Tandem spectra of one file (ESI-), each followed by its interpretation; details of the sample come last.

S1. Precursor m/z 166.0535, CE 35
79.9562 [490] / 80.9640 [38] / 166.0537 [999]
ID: Reads as inorganic or metal-containing ion. A better scan would help confirm this. (p = 0.78). It comes off at 6.6 min.

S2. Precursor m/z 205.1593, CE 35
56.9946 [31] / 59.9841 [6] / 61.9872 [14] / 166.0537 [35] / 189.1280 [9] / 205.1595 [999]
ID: Best ion formula, uncertain: C14H21O-. A better scan would help confirm this. It comes off at 6.5 min.

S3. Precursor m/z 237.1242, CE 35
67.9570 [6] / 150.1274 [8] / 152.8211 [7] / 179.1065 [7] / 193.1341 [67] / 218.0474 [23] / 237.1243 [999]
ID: The ion is C12H17N2O3-. A better scan would help confirm this. It comes off at 6.4 min.

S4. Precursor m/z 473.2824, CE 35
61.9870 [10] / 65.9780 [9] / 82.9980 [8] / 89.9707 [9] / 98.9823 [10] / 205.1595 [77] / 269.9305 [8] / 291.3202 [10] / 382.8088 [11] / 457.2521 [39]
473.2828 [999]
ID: Best ion formula, uncertain: C28H42O4P-. A better scan would help confirm this. (p = 0.72). It comes off at 6.7 min.
Fragment ions: 205.1595 C14H21O-; 457.2521 C27H38O4P- (CH4 lost); 473.2828 precursor

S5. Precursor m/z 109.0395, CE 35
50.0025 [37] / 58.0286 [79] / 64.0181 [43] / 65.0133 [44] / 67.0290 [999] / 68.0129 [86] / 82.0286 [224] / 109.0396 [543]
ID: Neutral losses: HCN to 82.0286, C2H2O to 67.0290. Formula: undetermined. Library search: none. It comes off at 6.4 min.

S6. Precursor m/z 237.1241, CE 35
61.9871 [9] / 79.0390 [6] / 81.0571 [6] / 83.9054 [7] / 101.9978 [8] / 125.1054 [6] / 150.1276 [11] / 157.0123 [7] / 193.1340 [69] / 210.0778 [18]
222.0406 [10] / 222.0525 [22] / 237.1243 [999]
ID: Best ion formula, uncertain: C12H17N2O3-. A better scan would help confirm this. It comes off at 6.6 min.

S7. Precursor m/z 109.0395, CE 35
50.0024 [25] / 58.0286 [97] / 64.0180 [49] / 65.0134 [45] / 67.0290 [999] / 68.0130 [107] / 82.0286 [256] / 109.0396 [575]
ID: Neutral losses: HCN to 82.0286, C2H2O to 67.0290. Formula: undetermined. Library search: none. It comes off at 6.8 min.

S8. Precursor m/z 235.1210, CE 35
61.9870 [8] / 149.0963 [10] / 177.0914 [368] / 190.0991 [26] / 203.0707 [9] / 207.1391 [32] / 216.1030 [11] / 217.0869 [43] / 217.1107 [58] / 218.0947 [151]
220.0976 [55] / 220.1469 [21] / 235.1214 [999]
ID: Neutral losses: NH3 to 218.0947, H2O to 217.1107. Tentative formulas, best first: C11H15N4O2- (score 0.84, explains 84%). If right, neutral C11H16N4O2, [M-H]-. Under C11H15N4O2-: peaks explained: 218.0947 C11H12N3O2-, 217.1107 C11H13N4O-, 190.0991 C10H12N3O-. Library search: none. It comes off at 6.5 min.

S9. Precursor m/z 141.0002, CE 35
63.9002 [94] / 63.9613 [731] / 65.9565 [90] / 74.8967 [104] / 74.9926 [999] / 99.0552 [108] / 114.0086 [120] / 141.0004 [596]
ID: Reads as inorganic or metal-containing ion. A better scan would help confirm this. (p = 0.78). It comes off at 6.5 min.

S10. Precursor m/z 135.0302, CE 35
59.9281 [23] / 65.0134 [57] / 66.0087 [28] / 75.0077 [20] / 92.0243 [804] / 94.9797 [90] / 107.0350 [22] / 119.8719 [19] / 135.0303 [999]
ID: Best ion formula, uncertain: C4H7O5-. This ion alone may not settle the call. It comes off at 6.8 min.

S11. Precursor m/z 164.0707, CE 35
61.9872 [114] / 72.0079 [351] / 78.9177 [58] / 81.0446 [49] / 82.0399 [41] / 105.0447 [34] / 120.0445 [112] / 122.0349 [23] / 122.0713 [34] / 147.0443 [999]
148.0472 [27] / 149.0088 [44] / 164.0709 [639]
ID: The ion is C9H10NO2-. A better scan would help confirm this. It comes off at 6.6 min.

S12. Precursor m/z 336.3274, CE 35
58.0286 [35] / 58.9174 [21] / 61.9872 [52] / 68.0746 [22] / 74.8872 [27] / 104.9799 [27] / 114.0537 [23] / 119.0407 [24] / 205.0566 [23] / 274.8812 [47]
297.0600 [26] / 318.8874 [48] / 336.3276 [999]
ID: Best ion formula, uncertain: C22H42NO-. A better scan would help confirm this. It comes off at 6.5 min.

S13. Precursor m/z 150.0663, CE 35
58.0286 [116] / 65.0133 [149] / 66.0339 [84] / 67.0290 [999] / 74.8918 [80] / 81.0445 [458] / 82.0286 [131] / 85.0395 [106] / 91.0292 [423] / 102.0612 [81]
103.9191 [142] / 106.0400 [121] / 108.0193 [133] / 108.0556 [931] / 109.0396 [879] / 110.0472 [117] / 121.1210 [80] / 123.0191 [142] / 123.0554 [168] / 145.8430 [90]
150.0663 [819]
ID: Neutral losses: HCN to 123.0554, C2H2O to 108.0556, C3H6 to 108.0193. Formula: undetermined. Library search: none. It comes off at 6.9 min.

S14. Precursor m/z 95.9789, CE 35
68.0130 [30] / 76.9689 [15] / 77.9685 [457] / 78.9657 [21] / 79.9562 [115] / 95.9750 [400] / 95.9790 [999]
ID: Reads as inorganic or metal-containing ion. (p = 0.80). It comes off at 6.7 min.

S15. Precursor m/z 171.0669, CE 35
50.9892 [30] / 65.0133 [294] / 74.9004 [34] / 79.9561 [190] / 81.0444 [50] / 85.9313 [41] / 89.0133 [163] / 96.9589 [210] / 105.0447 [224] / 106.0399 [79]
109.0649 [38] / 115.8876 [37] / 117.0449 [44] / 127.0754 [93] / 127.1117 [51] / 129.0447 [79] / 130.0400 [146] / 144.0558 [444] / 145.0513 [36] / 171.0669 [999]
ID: Best ion formula, uncertain: C9H7N4-. The call may need more than this one scan. It comes off at 6.6 min.

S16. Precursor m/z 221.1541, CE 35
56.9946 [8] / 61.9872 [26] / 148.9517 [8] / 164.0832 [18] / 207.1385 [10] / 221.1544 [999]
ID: The ion is C14H21O2-. A better scan would help confirm this. It comes off at 6.4 min.

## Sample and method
MS platform: Q Exactive
Study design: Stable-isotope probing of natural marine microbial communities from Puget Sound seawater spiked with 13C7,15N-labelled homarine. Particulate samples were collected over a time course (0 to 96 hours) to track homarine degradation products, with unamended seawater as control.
Sample: run type: pooled QC; method: HILIC negative mode DDA; material: Marine particulate matter; chromatography: HILIC; SeQuant ZIC- pHILIC (150 x 2.1mm,5um)
Dataset: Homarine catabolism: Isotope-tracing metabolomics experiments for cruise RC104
